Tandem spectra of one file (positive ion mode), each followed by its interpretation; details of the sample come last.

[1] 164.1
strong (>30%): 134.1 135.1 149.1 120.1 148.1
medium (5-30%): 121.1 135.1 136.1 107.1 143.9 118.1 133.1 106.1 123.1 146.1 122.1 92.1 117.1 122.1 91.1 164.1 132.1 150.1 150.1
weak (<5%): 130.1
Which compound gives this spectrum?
Composition C11H18N+; not identified further. A better scan would help confirm this. Retention 12.2 min.

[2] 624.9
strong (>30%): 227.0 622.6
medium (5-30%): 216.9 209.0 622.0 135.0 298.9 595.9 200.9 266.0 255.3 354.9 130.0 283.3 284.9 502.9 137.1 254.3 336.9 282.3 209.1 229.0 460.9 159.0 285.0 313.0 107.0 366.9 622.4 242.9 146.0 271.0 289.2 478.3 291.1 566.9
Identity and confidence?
Likely inorganic or metal-containing ion. Retention 12.3 min.

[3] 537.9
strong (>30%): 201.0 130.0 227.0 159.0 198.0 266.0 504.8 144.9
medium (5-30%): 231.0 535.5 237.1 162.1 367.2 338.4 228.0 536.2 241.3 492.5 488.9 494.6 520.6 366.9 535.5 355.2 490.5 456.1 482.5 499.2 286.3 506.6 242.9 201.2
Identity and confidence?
Likely inorganic or metal-containing ion. Retention 12.7 min.

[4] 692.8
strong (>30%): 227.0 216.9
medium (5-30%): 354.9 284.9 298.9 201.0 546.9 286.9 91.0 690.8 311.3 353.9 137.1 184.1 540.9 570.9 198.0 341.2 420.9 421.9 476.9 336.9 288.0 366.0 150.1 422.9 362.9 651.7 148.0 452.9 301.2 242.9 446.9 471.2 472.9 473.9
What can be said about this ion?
Likely inorganic or metal-containing ion. Retention 13.1 min.

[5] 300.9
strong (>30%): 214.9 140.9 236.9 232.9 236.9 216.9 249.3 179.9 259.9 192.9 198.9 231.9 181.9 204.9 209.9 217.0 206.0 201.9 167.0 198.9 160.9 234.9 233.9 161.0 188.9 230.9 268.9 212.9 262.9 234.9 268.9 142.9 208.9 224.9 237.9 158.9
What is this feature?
Likely inorganic or metal-containing ion. Retention 13.3 min.

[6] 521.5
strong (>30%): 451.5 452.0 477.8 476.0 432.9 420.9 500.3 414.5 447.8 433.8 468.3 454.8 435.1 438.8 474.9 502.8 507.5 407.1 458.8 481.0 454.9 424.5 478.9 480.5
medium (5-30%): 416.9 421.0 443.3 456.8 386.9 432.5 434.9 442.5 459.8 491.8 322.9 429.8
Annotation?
Likely inorganic or metal-containing ion. Retention 13.4 min.

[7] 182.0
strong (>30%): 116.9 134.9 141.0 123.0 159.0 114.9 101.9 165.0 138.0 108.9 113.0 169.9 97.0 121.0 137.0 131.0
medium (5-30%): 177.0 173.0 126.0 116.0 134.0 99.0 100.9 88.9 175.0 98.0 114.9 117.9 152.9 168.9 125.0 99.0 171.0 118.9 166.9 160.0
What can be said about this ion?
Likely inorganic or metal-containing ion. Retention 13.4 min.

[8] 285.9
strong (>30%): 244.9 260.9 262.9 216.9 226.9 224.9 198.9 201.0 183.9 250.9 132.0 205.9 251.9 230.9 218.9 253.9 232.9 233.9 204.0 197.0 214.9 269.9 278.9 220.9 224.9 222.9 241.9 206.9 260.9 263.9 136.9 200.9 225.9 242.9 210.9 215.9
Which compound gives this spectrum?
Likely inorganic or metal-containing ion. Retention 13.5 min.

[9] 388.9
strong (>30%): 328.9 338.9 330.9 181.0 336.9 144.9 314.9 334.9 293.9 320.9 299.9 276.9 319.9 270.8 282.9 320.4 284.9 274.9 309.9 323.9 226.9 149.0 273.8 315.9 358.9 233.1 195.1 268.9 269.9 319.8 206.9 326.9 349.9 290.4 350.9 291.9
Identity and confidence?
Likely inorganic or metal-containing ion. Retention 13.5 min.

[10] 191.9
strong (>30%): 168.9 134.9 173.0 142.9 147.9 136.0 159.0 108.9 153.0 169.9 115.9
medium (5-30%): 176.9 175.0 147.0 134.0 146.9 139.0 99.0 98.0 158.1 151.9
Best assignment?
Likely inorganic or metal-containing ion. Retention 13.8 min.

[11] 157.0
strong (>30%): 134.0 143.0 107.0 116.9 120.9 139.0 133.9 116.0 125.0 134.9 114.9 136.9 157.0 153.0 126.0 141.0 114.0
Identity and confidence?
Likely inorganic or metal-containing ion. Retention 13.8 min.

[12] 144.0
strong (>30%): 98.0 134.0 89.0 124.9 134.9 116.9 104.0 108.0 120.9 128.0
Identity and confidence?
Likely inorganic or metal-containing ion. Retention 13.8 min.

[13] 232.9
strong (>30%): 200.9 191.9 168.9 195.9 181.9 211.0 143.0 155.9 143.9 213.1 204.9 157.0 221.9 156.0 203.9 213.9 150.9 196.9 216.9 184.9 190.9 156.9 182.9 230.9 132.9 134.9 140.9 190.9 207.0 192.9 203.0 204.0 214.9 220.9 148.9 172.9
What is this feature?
Likely inorganic or metal-containing ion. Retention 13.8 min.

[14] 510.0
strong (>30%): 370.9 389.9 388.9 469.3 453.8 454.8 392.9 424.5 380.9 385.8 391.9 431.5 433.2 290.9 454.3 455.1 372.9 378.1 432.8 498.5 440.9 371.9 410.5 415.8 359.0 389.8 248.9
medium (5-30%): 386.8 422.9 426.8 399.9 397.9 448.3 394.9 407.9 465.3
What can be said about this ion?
Likely inorganic or metal-containing ion. Retention 13.9 min.

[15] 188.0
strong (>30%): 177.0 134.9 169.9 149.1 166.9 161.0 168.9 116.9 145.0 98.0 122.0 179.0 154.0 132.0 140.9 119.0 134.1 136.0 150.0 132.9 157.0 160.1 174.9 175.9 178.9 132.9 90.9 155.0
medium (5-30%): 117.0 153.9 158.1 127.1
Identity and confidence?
Likely inorganic or metal-containing ion. Retention 13.9 min.

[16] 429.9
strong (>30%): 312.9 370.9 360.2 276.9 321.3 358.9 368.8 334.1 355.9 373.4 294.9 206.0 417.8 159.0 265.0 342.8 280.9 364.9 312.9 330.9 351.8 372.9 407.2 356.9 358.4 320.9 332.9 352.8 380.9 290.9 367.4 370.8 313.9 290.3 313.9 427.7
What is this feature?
Likely inorganic or metal-containing ion. Retention 13.9 min.

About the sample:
Sample origin: Homo sapiens
Mass spectrometer: maXis
Extract: ethyl acetate then methanol
Method: maXis qTOF, positive mode
Material: sputum
Clinical group: cystic fibrosis
Dataset: 4y longitudinal
